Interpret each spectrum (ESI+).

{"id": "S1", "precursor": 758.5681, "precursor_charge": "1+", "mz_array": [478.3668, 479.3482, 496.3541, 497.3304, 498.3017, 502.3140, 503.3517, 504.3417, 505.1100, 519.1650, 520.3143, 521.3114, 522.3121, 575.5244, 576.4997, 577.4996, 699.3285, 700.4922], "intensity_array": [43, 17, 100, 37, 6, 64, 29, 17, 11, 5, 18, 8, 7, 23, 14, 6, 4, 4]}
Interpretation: Likely the lipid PC 34:2 (C42H80NO8P, [M+H]+). A better scan would help confirm this. RT = 723 s

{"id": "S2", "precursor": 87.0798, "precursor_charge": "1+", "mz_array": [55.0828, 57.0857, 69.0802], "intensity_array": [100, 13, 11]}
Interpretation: Best ion formula, uncertain: C5H11O+. A better scan would help confirm this. Some main peaks are unassigned, so the spectrum may be mixed. RT = 724 s

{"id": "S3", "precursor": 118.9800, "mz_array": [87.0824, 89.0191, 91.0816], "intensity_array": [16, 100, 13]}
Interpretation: Reads as inorganic or metal-containing ion. A better scan would help confirm this. RT = 724 s

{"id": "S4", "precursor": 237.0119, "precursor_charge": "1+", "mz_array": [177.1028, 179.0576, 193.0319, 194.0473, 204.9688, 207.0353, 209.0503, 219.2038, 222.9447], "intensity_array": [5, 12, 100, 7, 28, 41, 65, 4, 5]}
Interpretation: Reads as inorganic or metal-containing ion. A better scan would help confirm this. RT = 733 s

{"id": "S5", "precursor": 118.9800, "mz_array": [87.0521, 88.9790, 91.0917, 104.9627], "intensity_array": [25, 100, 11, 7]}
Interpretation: Reads as inorganic or metal-containing ion. A better scan would help confirm this. RT = 751 s

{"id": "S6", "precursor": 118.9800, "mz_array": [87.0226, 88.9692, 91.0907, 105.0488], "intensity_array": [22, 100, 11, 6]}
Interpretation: Reads as inorganic or metal-containing ion. A better scan would help confirm this. RT = 752 s

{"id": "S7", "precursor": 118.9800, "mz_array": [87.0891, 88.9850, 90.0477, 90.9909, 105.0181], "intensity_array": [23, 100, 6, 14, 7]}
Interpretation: Reads as inorganic or metal-containing ion. A better scan would help confirm this. RT = 753 s

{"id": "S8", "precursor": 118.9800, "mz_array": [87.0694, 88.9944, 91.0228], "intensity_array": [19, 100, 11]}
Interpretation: Reads as inorganic or metal-containing ion. A better scan would help confirm this. RT = 754 s

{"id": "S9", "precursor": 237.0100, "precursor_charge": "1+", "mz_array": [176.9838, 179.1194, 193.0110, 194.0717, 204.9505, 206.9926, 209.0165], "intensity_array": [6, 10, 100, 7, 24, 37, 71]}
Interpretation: Reads as inorganic or metal-containing ion. A better scan would help confirm this. RT = 754 s

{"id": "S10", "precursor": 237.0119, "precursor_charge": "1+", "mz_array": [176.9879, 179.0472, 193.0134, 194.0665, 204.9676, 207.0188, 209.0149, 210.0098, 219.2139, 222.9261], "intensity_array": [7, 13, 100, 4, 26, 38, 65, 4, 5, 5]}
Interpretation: Reads as inorganic or metal-containing ion. A better scan would help confirm this. RT = 755 s

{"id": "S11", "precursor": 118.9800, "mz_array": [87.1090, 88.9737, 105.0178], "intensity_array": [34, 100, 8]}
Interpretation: Reads as inorganic or metal-containing ion. A better scan would help confirm this. RT = 758 s

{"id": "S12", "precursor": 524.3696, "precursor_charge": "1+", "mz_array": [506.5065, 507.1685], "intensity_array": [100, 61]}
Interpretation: Best ion formula, uncertain: C26H55NO7P+. A better scan would help confirm this. Some main peaks are unassigned, so the spectrum may be mixed. RT = 761 s

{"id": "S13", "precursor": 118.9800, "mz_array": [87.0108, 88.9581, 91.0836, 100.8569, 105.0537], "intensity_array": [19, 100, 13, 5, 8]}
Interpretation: Reads as inorganic or metal-containing ion. A better scan would help confirm this. RT = 769 s

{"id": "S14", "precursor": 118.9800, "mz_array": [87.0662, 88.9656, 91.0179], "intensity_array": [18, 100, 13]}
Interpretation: Reads as inorganic or metal-containing ion. A better scan would help confirm this. RT = 771 s

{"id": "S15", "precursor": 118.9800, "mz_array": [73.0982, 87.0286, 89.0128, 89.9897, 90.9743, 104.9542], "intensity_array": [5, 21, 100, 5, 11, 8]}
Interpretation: Reads as inorganic or metal-containing ion. A better scan would help confirm this. RT = 773 s

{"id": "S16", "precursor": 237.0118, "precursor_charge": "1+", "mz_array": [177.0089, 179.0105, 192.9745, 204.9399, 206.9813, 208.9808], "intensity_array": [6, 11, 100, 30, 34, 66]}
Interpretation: Reads as inorganic or metal-containing ion. A better scan would help confirm this. RT = 775 s

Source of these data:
Instrument: LTQ Orbitrap Velos (Thermo Scientific)
Run type: pooled QC
Dataset: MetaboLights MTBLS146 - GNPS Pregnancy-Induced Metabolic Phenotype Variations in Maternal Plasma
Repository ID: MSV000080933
